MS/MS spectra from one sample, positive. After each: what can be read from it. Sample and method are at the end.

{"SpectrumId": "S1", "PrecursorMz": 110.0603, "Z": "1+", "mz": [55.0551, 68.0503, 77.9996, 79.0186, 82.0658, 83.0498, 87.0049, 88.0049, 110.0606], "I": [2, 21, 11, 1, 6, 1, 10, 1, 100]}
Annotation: Ion formula probably C6H8NO+. tR 8.3 min.

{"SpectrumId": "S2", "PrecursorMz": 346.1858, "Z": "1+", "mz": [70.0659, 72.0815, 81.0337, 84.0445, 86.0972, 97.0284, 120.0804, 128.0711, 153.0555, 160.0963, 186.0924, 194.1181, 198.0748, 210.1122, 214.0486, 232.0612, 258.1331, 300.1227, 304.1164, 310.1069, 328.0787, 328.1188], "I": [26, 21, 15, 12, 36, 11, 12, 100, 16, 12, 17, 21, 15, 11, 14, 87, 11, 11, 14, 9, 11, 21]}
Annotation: Ion formula probably C16H28NO7+. This spectrum alone may not be enough to confirm it. tR 8.3 min.

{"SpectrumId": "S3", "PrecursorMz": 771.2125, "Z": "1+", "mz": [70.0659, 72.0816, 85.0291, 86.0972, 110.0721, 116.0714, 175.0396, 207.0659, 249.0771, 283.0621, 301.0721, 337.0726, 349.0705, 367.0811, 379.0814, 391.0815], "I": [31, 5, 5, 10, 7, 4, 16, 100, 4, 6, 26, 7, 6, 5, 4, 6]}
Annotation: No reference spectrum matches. No confident formula. Small ions: 110.0721 C5H8N3+, 86.0972 C5H12N+, 70.0659 C4H8N+. Possible markers: 70.0659 (proline immonium). tR 8.3 min.

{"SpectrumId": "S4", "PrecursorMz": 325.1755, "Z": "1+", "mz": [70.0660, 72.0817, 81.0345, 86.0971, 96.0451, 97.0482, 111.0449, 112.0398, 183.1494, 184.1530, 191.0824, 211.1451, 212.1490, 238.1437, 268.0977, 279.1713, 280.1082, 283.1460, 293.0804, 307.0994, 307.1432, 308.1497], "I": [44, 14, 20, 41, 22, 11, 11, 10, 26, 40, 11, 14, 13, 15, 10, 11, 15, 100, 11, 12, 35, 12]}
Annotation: Ion formula probably C16H25N2O5+. A better scan would help confirm this. tR 8.3 min.

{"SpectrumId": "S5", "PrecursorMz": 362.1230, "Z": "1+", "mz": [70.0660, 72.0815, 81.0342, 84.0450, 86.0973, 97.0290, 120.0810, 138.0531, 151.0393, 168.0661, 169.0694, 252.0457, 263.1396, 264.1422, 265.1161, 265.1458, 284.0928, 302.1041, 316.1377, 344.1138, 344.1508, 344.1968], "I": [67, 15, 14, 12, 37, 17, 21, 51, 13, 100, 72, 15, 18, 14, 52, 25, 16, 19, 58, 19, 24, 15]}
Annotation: Ion formula probably C18H20NO7+. tR 8.3 min.
Ranked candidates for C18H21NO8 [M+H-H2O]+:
CC(=O)NC1C(Oc2ccc3c(C)cc(=O)oc3c2)OC(CO)C(O)C1O (30%)
other (70%)

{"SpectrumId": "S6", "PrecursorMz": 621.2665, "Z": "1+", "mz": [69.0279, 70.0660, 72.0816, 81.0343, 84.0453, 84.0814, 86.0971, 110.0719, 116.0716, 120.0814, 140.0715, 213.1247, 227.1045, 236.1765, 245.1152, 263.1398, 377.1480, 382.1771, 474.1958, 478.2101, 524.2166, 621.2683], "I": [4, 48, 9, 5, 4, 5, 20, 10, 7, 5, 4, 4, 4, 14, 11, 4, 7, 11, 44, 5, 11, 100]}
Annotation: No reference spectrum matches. No confident formula. Small ions: 110.0719 C5H8N3+, 86.0971 C5H12N+, 70.0660 C4H8N+. Possible markers: 110.0719 (histidine immonium), 86.0971 (leucine or isoleucine immonium), 70.0660 (proline immonium). tR 8.3 min.

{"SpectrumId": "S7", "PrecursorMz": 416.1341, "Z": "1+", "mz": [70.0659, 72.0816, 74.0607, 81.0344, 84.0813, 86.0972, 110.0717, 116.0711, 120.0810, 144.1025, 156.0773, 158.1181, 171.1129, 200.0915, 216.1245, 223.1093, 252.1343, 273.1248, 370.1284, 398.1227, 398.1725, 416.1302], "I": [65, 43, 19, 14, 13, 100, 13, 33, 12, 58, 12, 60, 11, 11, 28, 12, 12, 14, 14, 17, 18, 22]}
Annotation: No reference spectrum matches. No confident formula. Small ions: 158.1181 C8H16NO2+, 86.0972 C5H12N+, 70.0659 C4H8N+. Possible markers: 86.0972 (leucine or isoleucine immonium), 70.0659 (proline immonium). tR 8.3 min.

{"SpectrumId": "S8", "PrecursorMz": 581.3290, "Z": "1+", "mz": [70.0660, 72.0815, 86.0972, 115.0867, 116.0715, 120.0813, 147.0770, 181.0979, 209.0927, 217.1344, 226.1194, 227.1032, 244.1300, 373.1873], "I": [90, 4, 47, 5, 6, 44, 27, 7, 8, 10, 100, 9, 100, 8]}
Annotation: Ion formula probably C27H45N6O8+. This spectrum alone may not be enough to confirm it. tR 8.3 min.

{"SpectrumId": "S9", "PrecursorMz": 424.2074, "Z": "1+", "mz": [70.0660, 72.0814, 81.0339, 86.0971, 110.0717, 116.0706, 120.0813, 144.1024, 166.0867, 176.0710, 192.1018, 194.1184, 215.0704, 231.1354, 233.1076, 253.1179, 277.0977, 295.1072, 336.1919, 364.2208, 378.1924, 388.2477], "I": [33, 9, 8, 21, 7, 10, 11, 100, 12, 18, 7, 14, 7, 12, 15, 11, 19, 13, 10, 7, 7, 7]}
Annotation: Ion C20H30N3O7+, likely [M+H]+ of C20H29N3O7; structure open. tR 8.3 min.

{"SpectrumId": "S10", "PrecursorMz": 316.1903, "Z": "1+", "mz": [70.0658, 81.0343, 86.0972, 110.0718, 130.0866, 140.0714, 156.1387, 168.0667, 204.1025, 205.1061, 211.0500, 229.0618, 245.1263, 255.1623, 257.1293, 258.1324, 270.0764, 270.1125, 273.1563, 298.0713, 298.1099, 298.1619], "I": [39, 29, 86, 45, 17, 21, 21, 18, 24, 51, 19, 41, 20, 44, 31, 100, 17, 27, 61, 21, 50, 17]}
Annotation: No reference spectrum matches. No confident formula. Small ions: 110.0718 C5H8N3+, 86.0972 C5H12N+, 70.0658 C4H8N+. Possible markers: 110.0718 (histidine immonium), 86.0972 (leucine or isoleucine immonium), 70.0658 (proline immonium). tR 8.3 min.

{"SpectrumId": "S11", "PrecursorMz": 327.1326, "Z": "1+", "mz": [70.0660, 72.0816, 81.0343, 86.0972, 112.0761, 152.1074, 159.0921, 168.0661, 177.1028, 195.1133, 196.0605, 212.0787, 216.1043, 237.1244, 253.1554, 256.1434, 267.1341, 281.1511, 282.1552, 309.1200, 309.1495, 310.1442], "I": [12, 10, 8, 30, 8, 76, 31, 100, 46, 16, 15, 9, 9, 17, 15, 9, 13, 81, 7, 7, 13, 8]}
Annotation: Ion formula probably C18H19N2O4+. Another ion of the same compound would help confirm this. tR 8.3 min.

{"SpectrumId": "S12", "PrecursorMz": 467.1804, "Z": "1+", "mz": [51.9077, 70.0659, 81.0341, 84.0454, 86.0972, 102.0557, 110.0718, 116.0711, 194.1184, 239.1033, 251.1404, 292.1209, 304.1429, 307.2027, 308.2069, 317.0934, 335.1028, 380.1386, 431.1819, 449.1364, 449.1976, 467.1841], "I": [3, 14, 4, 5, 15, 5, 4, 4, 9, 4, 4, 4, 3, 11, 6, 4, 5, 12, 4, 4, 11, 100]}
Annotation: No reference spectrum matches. No confident formula. Small ions: 102.0557 C4H8NO2+, 86.0972 C5H12N+, 70.0659 C4H8N+. Possible markers: 86.0972 (leucine or isoleucine immonium), 70.0659 (proline immonium). tR 8.3 min.

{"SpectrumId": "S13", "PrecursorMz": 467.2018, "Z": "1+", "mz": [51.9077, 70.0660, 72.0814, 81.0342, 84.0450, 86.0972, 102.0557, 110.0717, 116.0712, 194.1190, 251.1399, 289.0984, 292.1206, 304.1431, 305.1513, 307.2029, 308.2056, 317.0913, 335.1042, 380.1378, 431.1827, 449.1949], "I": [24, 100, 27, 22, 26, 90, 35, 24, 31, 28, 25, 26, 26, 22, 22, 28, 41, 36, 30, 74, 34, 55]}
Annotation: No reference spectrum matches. No confident formula. Precursor loses 2 H2O to 431.1827, C6H10O5 to 305.1513. Small ions: 102.0557 C4H8NO2+, 86.0972 C5H12N+, 70.0660 C4H8N+. Possible markers: 86.0972 (leucine or isoleucine immonium), 70.0660 (proline immonium). tR 8.3 min.

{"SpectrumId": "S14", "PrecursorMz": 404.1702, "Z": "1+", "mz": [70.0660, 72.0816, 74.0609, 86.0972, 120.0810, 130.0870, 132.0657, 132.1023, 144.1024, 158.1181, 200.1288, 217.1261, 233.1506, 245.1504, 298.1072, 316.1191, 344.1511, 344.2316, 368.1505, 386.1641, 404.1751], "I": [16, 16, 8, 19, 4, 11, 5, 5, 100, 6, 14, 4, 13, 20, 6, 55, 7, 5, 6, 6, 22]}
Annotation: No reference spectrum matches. No confident formula. Small ions: 144.1024 C7H14NO2+, 86.0972 C5H12N+, 72.0816 C4H10N+. Possible markers: 86.0972 (leucine or isoleucine immonium). tR 8.3 min.

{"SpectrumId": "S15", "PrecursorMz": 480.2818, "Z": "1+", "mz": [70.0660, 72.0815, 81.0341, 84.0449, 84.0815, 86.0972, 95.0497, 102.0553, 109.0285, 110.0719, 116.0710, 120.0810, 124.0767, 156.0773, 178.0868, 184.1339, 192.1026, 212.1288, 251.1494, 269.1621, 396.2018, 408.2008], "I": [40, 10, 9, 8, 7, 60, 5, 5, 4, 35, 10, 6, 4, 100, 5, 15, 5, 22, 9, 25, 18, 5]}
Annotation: Ion formula probably C23H38N5O6+. tR 8.3 min.

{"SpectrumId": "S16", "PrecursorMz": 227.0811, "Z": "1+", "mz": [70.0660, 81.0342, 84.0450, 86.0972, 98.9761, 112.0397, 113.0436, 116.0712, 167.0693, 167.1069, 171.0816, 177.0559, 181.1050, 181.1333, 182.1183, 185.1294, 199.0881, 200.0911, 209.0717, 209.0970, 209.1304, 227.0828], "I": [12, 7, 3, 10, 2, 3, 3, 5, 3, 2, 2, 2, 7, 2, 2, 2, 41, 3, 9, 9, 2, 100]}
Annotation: Ion C13H11N2O2+, likely [M+H]+ of C13H10N2O2; structure open. tR 8.3 min.

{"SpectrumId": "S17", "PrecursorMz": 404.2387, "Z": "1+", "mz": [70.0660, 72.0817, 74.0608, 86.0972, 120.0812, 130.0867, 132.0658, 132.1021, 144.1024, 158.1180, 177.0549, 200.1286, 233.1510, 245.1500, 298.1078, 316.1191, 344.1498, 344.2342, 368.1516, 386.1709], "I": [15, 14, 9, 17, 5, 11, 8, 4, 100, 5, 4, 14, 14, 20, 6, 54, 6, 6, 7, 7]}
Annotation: Ion C18H34N3O7+, likely [M+H]+ of C18H33N3O7; structure open. tR 8.3 min.

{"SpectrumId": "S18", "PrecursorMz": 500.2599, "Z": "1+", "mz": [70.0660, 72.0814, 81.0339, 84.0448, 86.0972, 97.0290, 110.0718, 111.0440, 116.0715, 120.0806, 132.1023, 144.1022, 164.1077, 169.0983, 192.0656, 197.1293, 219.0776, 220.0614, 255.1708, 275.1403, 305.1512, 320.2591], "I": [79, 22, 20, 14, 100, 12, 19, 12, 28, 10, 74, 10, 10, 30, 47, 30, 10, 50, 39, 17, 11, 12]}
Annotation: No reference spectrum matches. Tentative formulas, best first: C23H38N3O9+ 0.12. Small ions: 132.1023 C6H14NO2+, 86.0972 C5H12N+, 70.0660 C4H8N+. Possible markers: 86.0972 (leucine or isoleucine immonium), 70.0660 (proline immonium). tR 8.3 min.

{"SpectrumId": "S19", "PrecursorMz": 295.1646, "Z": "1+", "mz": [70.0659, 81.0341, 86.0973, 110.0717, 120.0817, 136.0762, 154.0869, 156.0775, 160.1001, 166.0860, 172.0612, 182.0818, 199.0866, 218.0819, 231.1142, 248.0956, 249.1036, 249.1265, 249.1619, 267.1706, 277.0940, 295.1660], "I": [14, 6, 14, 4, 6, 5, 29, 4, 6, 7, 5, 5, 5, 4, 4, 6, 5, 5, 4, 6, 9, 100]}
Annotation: Ion C15H23N2O4+, likely [M+H]+ of C15H22N2O4; structure open. Likely class: Carboxylic acids and derivatives. tR 8.3 min.

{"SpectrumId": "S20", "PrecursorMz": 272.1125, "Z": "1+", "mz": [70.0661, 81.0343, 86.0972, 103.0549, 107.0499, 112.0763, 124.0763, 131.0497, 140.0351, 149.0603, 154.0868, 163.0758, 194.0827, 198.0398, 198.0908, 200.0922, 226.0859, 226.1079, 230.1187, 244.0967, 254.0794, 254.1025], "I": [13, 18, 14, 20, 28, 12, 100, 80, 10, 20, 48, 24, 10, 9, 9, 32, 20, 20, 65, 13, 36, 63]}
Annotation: Ion C12H18NO6+, likely [M+H]+ of C12H17NO6; structure open. tR 8.3 min.

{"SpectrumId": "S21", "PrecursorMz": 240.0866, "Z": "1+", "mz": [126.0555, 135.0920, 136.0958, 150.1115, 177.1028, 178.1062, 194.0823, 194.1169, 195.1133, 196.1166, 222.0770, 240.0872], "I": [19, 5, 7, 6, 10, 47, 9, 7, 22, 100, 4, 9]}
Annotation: Ion formula probably C11H14NO5+. tR 8.3 min.

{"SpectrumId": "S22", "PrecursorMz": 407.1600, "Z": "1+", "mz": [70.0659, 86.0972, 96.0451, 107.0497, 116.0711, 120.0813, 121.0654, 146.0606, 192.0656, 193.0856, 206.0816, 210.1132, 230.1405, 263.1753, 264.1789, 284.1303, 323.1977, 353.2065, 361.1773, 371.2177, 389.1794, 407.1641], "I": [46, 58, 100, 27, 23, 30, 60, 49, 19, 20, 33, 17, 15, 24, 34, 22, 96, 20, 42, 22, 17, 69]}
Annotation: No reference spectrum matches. No confident formula. Small ions: 121.0654 C8H9O+, 96.0451 C5H6NO+, 86.0972 C5H12N+. Possible markers: 86.0972 (leucine or isoleucine immonium). tR 8.3 min.

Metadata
Source given for the study: cereal vinegar sediment (food)
Acquired on: Q Exactive HF-X
Preparation in this study: 100 mg sediment extracted with 80% methanol containing 2-chlorophenylalanine, bead grinding, ultrasonication, centrifugation, 0.22 um filtration. Vanquish UHPLC, HSS T3 column, Q Exactive HF-X, positive mode, DDA HCD.
Method: positive mode, HSS T3, Q Exactive HF-X
Extract: 80% methanol
Material: cereal vinegar sediment
Title: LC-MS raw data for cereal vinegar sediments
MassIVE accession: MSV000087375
